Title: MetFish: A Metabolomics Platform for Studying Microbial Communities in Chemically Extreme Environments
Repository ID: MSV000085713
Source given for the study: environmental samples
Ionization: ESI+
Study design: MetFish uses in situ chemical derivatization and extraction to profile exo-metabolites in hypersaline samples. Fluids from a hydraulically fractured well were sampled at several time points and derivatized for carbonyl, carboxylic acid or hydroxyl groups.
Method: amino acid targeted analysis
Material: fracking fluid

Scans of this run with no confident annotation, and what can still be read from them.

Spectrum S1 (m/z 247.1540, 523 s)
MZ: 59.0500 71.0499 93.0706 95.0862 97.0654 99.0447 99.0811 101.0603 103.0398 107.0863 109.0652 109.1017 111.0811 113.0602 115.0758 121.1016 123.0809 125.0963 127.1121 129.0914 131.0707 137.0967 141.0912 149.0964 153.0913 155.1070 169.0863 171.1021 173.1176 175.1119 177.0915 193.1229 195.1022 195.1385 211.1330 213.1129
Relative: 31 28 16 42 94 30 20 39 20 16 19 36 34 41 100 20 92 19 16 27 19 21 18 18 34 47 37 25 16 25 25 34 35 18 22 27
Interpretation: C12H23O5+; most likely C12H22O5 as [M+H]+. No structure assigned.
Peaks:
  59.0500 C3H7O+ loss of C9H16O4
  71.0499 C4H7O+ loss of C8H16O4
  93.0706 C7H9+ loss of C5H14O5
  95.0862 C7H11+ loss of C5H12O5
  97.0654 C6H9O+ loss of C6H14O4
  99.0447 C5H7O2+ loss of C7H16O3
  99.0811 C6H11O+ loss of C6H12O4
  101.0603 C5H9O2+ loss of C7H14O3
  103.0398 C4H7O3+ loss of C8H16O2
  107.0863 C8H11+ loss of C4H12O5
  109.0652 C7H9O+ loss of C5H14O4
  109.1017 C8H13+ loss of C4H10O5
  111.0811 C7H11O+ loss of C5H12O4
  113.0602 C6H9O2+ loss of C6H14O3
  115.0758 C6H11O2+ loss of C6H12O3
  121.1016 C9H13+ loss of C3H10O5
  123.0809 C8H11O+ loss of C4H12O4
  125.0963 C8H13O+ loss of C4H10O4
  127.1121 C8H15O+ loss of C4H8O4
  129.0914 C7H13O2+ loss of C5H10O3
  131.0707 C6H11O3+ loss of C6H12O2
  137.0967 C9H13O+ loss of C3H10O4
  141.0912 C8H13O2+ loss of C4H10O3
  149.0964 C10H13O+ loss of C2H10O4
  153.0913 C9H13O2+ loss of C3H10O3
  155.1070 C9H15O2+ loss of C3H8O3
  169.0863 C9H13O3+ loss of C3H10O2
  173.1176 C9H17O3+ loss of C3H6O2
  175.1119 C12H15O+ loss of H8O4
  177.0915 C11H13O2+ loss of CH10O3
  193.1229 C12H17O2+ loss of 3 H2O
  195.1022 C11H15O3+ loss of CH8O2
  211.1330 C12H19O3+ loss of 2 H2O
  213.1129 C11H17O4+ loss of CH6O

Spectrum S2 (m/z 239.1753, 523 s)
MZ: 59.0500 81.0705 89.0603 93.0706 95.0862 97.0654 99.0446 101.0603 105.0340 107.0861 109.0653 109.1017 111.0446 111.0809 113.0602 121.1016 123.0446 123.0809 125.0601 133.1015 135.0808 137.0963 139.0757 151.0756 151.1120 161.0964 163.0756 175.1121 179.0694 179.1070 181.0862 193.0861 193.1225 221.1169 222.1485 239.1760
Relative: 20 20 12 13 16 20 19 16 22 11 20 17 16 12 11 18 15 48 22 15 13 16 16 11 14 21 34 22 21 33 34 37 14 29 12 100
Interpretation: Mass differences fit NH3 to 222.1485. By mass alone: 133.1015 C10H13+, 125.0601 C7H9O2+, 123.0809 C8H11O+, 123.0446 C7H7O2+, 121.1016 C9H13+, 113.0602 C6H9O2+, 111.0809 C7H11O+, 111.0446 C6H7O2+, 109.1017 C8H13+, 109.0653 C7H9O+, 107.0861 C8H11+, 101.0603 C5H9O2+, 99.0446 C5H7O2+, 97.0654 C6H9O+, 95.0862 C7H11+, 93.0706 C7H9+, 89.0603 C4H9O2+, 81.0705 C6H9+, 59.0500 C3H7O+. Commonly read as 89.0603 (polyethylene glycol unit), though other structures fit. No formula scored well. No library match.

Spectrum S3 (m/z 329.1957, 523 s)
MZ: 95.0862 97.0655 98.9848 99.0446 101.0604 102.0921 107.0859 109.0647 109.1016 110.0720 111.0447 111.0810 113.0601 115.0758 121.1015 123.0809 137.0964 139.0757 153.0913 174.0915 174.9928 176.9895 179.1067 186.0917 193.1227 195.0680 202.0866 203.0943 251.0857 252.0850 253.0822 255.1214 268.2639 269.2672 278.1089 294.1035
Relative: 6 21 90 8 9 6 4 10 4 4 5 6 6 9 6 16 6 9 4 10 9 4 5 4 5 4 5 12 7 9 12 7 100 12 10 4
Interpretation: By mass alone: 123.0809 C8H11O+, 121.1015 C9H13+, 115.0758 C6H11O2+, 113.0601 C6H9O2+, 111.0810 C7H11O+, 102.0921 C5H12NO+, 101.0604 C5H9O2+, 99.0446 C5H7O2+, 97.0655 C6H9O+, 95.0862 C7H11+. No formula scored well. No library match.

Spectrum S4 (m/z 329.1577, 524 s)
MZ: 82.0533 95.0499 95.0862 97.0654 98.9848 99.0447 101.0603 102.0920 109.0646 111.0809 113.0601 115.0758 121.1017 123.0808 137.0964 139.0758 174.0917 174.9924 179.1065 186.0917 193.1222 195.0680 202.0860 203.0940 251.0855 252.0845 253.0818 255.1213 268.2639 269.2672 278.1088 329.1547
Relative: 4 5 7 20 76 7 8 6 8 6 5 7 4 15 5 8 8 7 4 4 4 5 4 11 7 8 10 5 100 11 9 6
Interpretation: Tentative composition C14H26NaO7+. This ion alone may not settle the call. Some main peaks are unassigned, so the spectrum may be mixed.

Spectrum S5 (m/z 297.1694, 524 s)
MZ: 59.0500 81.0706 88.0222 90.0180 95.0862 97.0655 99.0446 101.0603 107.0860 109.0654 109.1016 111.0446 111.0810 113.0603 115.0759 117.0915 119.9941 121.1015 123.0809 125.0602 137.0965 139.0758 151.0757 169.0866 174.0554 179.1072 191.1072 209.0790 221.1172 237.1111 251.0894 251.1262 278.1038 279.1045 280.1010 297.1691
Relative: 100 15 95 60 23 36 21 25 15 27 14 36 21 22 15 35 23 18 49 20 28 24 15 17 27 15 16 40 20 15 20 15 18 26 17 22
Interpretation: By mass alone: 125.0602 C7H9O2+, 123.0809 C8H11O+, 121.1015 C9H13+, 117.0915 C6H13O2+, 115.0759 C6H11O2+, 113.0603 C6H9O2+, 111.0810 C7H11O+, 111.0446 C6H7O2+, 109.1016 C8H13+, 109.0654 C7H9O+, 107.0860 C8H11+, 101.0603 C5H9O2+, 99.0446 C5H7O2+, 97.0655 C6H9O+, 95.0862 C7H11+, 81.0706 C6H9+, 59.0500 C3H7O+. No formula scored well. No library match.

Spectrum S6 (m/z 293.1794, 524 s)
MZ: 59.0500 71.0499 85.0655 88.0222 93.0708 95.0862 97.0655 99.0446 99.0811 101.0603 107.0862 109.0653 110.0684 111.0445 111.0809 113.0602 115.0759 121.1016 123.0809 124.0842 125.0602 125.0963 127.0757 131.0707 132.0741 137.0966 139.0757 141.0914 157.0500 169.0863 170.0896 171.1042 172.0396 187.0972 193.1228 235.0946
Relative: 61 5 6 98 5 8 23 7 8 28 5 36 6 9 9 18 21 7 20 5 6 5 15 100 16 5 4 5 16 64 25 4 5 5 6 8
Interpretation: By mass alone: 121.1016 C9H13+, 115.0759 C6H11O2+, 101.0603 C5H9O2+, 99.0811 C6H11O+, 95.0862 C7H11+, 85.0655 C5H9O+, 71.0499 C4H7O+, 59.0500 C3H7O+. No formula scored well. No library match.

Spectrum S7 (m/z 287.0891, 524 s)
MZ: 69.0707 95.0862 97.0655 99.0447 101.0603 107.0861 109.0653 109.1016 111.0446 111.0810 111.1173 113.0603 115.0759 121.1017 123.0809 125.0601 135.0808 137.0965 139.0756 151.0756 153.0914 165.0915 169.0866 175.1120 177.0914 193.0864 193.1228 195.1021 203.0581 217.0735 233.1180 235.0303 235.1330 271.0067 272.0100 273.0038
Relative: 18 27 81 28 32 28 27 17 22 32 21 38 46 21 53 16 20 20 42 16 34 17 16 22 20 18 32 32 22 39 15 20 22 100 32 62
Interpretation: By mass alone: 125.0601 C7H9O2+, 123.0809 C8H11O+, 121.1017 C9H13+, 115.0759 C6H11O2+, 113.0603 C6H9O2+, 111.0810 C7H11O+, 111.0446 C6H7O2+, 109.1016 C8H13+, 109.0653 C7H9O+, 107.0861 C8H11+, 101.0603 C5H9O2+, 99.0447 C5H7O2+, 97.0655 C6H9O+, 95.0862 C7H11+, 69.0707 C5H9+. No formula scored well. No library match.

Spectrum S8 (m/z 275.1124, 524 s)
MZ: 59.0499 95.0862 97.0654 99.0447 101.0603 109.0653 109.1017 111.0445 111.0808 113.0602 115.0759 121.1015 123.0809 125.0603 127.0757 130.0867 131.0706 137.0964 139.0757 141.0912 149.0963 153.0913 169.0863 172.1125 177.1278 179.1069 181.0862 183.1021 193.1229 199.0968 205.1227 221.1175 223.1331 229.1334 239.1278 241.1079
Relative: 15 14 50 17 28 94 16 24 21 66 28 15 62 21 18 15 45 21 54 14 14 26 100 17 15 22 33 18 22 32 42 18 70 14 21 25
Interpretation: Tentative composition C12H19O7+. This ion alone may not settle the call.
Peaks:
  59.0499 C3H7O+
  95.0862 C7H11+ loss of C5H8O7
  97.0654 C6H9O+ loss of C6H10O6
  99.0447 C5H7O2+ loss of C7H12O5
  101.0603 C5H9O2+ loss of C7H10O5
  109.0653 C7H9O+ loss of C5H10O6
  109.1017 C8H13+ loss of C4H6O7
  111.0445 C6H7O2+ loss of C6H12O5
  111.0808 C7H11O+ loss of C5H8O6
  113.0602 C6H9O2+ loss of C6H10O5
  115.0759 C6H11O2+ loss of C6H8O5
  121.1015 C9H13+ loss of C3H6O7
  123.0809 C8H11O+ loss of C4H8O6
  125.0603 C7H9O2+ loss of C5H10O5
  127.0757 C7H11O2+ loss of C5H8O5
  131.0706 C6H11O3+ loss of C6H8O4
  137.0964 C9H13O+ loss of C3H6O6
  139.0757 C8H11O2+ loss of C4H8O5
  141.0912 C8H13O2+ loss of C4H6O5
  149.0963 C10H13O+ loss of C2H6O6
  153.0913 C9H13O2+ loss of C3H6O5
  169.0863 C9H13O3+ loss of C3H6O4
  179.1069 C11H15O2+ loss of CH4O5
  181.0862 C10H13O3+ loss of C2H6O4
  183.1021 C10H15O3+ loss of C2H4O4
  199.0968 C10H15O4+ loss of C2H4O3

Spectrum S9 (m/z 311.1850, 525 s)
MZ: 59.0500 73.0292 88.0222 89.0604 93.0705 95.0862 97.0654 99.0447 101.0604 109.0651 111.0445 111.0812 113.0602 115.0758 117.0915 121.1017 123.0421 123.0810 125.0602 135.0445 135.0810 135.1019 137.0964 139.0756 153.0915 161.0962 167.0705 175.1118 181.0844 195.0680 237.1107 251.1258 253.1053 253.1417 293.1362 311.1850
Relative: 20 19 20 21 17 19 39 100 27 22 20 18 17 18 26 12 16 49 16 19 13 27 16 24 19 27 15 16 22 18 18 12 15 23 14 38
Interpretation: Formula candidates: C17H27O5+ 0.87. If C17H27O5+: assigned ions: 175.1118 C12H15O+, 167.0705 C9H11O3+, 161.0962 C11H13O+, 153.0915 C9H13O2+, 139.0756 C8H11O2+, 137.0964 C9H13O+, 135.1019 C6H15O3+, 135.0810 C9H11O+, 135.0445 C8H7O2+, 125.0602 C7H9O2+, 123.0810 C8H11O+, 121.1017 C9H13+, 117.0915 C6H13O2+, 115.0758 C6H11O2+, 113.0602 C6H9O2+, 111.0812 C7H11O+, 111.0445 C6H7O2+, 109.0651 C7H9O+, 101.0604 C5H9O2+, 99.0447 C5H7O2+, 97.0654 C6H9O+, 95.0862 C7H11+, 93.0705 C7H9+, 73.0292 C3H5O2+, 59.0500 C3H7O+. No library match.

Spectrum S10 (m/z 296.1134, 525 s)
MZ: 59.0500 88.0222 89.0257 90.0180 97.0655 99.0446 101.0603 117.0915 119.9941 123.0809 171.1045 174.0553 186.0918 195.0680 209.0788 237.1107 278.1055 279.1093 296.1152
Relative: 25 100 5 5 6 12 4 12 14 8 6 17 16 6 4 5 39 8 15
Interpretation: By mass alone: 123.0809 C8H11O+, 117.0915 C6H13O2+, 99.0446 C5H7O2+, 97.0655 C6H9O+, 59.0500 C3H7O+. No formula scored well. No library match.

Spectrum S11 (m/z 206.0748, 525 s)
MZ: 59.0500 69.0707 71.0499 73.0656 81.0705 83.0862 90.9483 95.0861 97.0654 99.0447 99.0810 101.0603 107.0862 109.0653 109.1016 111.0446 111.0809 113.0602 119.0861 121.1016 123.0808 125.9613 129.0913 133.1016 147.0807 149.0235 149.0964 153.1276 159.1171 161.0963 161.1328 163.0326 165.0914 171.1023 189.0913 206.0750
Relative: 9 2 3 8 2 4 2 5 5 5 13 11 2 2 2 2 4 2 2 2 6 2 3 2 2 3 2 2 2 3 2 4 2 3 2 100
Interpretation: By mass alone: 133.1016 C10H13+, 119.0861 C9H11+. No formula scored well. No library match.

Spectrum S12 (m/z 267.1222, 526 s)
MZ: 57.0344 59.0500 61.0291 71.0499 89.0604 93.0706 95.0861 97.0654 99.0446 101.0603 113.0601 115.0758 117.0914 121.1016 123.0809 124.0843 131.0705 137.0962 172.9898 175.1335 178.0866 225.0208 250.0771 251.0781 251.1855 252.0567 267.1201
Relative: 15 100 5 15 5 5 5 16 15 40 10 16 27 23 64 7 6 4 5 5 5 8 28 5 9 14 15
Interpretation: Formula candidates: C14H19O5+ 0.78. If C14H19O5+: main product ions: 137.0962 C9H13O+, 131.0705 C6H11O3+, 123.0809 C8H11O+, 121.1016 C9H13+, 117.0914 C6H13O2+, 115.0758 C6H11O2+, 113.0601 C6H9O2+, 101.0603 C5H9O2+, 99.0446 C5H7O2+, 97.0654 C6H9O+, 95.0861 C7H11+, 93.0706 C7H9+, 89.0604 C4H9O2+, 71.0499 C4H7O+, 61.0291 C2H5O2+, 59.0500 C3H7O+, 57.0344 C3H5O+. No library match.

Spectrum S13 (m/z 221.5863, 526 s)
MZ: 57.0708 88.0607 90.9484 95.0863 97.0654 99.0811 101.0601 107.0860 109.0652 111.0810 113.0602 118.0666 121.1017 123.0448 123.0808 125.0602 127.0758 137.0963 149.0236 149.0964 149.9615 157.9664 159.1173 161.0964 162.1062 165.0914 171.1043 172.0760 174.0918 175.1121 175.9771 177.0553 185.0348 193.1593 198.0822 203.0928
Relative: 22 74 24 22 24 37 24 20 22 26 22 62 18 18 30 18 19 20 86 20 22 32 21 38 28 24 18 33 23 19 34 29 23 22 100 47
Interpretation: No formula scored well. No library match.

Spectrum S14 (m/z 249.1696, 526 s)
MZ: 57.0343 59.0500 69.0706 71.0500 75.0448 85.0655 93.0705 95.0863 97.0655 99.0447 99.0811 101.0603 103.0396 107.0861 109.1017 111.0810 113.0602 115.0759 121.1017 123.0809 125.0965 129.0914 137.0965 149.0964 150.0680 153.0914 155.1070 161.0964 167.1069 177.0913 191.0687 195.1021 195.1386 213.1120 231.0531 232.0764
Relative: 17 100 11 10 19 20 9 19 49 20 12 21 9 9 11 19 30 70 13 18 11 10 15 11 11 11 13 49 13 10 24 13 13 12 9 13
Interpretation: C12H25O5+; most likely C12H24O5 as [M+H]+. No structure assigned.
Peaks:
  57.0343 C3H5O+ loss of C9H20O4
  59.0500 C3H7O+ loss of C9H18O4
  69.0706 C5H9+ loss of C7H16O5
  71.0500 C4H7O+ loss of C8H18O4
  75.0448 C3H7O2+ loss of C9H18O3
  85.0655 C5H9O+ loss of C7H16O4
  93.0705 C7H9+ loss of C5H16O5
  95.0863 C7H11+ loss of C5H14O5
  97.0655 C6H9O+ loss of C6H16O4
  99.0447 C5H7O2+ loss of C7H18O3
  99.0811 C6H11O+ loss of C6H14O4
  101.0603 C5H9O2+ loss of C7H16O3
  103.0396 C4H7O3+ loss of C8H18O2
  107.0861 C8H11+ loss of C4H14O5
  109.1017 C8H13+ loss of C4H12O5
  111.0810 C7H11O+ loss of C5H14O4
  113.0602 C6H9O2+ loss of C6H16O3
  115.0759 C6H11O2+ loss of C6H14O3
  121.1017 C9H13+ loss of C3H12O5
  123.0809 C8H11O+ loss of C4H14O4
  125.0965 C8H13O+ loss of C4H12O4
  129.0914 C7H13O2+ loss of C5H12O3
  137.0965 C9H13O+ loss of C3H12O4
  149.0964 C10H13O+ loss of C2H12O4
  153.0914 C9H13O2+ loss of C3H12O3
  155.1070 C9H15O2+ loss of C3H10O3
  161.0964 C11H13O+ loss of CH12O4
  167.1069 C10H15O2+ loss of C2H10O3
  195.1386 C12H19O2+ loss of 3 H2O

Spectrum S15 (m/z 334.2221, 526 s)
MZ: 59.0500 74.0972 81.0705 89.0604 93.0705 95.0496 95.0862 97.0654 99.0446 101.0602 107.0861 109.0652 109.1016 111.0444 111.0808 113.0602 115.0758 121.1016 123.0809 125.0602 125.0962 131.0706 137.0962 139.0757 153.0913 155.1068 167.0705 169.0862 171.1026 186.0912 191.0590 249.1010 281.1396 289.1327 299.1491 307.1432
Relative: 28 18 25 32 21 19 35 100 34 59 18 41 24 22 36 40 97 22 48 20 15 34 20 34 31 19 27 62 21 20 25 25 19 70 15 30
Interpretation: Tentative composition C16H32NO6+. This spectrum alone may not be enough to confirm it.
Peaks:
  59.0500 C3H7O+
  81.0705 C6H9+
  89.0604 C4H9O2+
  93.0705 C7H9+
  95.0496 C6H7O+
  95.0862 C7H11+
  97.0654 C6H9O+
  99.0446 C5H7O2+
  101.0602 C5H9O2+
  107.0861 C8H11+
  109.0652 C7H9O+
  109.1016 C8H13+
  111.0444 C6H7O2+
  111.0808 C7H11O+
  113.0602 C6H9O2+
  115.0758 C6H11O2+
  121.1016 C9H13+
  123.0809 C8H11O+
  125.0602 C7H9O2+
  125.0962 C8H13O+
  131.0706 C6H11O3+
  137.0962 C9H13O+ loss of C7H19NO5
  139.0757 C8H11O2+ loss of C8H21NO4
  153.0913 C9H13O2+ loss of C7H19NO4
  155.1068 C9H15O2+ loss of C7H17NO4
  167.0705 C9H11O3+ loss of C7H21NO3
  169.0862 C9H13O3+ loss of C7H19NO3

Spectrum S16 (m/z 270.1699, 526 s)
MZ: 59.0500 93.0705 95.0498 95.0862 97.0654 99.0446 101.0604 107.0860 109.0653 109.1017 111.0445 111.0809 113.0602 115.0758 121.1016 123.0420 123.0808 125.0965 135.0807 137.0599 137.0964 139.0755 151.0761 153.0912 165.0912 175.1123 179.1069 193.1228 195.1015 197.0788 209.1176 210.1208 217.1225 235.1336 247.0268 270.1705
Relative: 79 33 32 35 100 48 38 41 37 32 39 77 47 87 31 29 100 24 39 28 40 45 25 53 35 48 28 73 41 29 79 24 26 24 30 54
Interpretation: Tentative composition C14H24NO4+.
Peaks:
  59.0500 C3H7O+
  93.0705 C7H9+ loss of C7H15NO4
  95.0498 C6H7O+ loss of C8H17NO3
  95.0862 C7H11+ loss of C7H13NO4
  97.0654 C6H9O+ loss of C8H15NO3
  99.0446 C5H7O2+ loss of C9H17NO2
  101.0604 C5H9O2+ loss of C9H15NO2
  107.0860 C8H11+ loss of C6H13NO4
  109.0653 C7H9O+ loss of C7H15NO3
  109.1017 C8H13+ loss of C6H11NO4
  111.0445 C6H7O2+ loss of C8H17NO2
  111.0809 C7H11O+ loss of C7H13NO3
  113.0602 C6H9O2+ loss of C8H15NO2
  115.0758 C6H11O2+ loss of C8H13NO2
  121.1016 C9H13+ loss of C5H11NO4
  123.0808 C8H11O+ loss of C6H13NO3
  125.0965 C8H13O+ loss of C6H11NO3
  135.0807 C9H11O+ loss of C5H13NO3
  137.0599 C8H9O2+ loss of C6H15NO2
  137.0964 C9H13O+ loss of C5H11NO3
  139.0755 C8H11O2+ loss of C6H13NO2
  151.0761 C9H11O2+ loss of C5H13NO2
  153.0912 C9H13O2+ loss of C5H11NO2
  165.0912 C10H13O2+ loss of C4H11NO2
  175.1123 C12H15O+ loss of C2H9NO3
  179.1069 C11H15O2+ loss of C3H9NO2
  193.1228 C12H17O2+ loss of C2H7NO2
  209.1176 C12H17O3+ loss of C2H7NO
  217.1225 C14H17O2+ loss of 2 H2O + NH3
  235.1336 C14H19O3+ loss of H2O + NH3
  270.1705 C14H24NO4+ (precursor)
